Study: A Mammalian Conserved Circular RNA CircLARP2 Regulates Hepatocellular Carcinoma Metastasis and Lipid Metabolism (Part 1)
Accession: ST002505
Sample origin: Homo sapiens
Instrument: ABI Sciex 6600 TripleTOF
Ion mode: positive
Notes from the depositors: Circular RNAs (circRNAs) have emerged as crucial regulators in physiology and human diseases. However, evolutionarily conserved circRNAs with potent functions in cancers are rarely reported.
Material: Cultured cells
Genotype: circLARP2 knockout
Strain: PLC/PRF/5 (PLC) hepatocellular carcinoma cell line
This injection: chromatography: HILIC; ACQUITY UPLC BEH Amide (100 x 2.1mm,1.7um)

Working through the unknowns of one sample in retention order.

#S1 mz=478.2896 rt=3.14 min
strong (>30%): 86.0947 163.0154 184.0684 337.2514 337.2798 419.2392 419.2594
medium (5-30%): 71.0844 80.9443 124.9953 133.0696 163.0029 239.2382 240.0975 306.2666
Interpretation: Best ion formula, uncertain: C23H45NO7P+.

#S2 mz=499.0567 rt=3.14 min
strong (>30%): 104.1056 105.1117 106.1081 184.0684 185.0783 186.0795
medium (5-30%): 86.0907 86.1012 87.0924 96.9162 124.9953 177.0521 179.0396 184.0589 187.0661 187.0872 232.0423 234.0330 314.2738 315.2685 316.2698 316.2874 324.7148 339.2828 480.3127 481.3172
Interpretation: Fragments with one fitting formula: 104.1056 C5H14NO+, 87.0924 C4H11N2+.

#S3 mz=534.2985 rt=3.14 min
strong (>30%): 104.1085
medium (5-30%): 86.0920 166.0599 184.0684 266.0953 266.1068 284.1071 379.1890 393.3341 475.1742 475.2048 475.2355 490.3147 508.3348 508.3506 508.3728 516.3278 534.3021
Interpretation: Best ion formula, uncertain: C24H50KNO7P+. This ion alone may not settle the call. Much of the strong signal is not assigned to this ion.
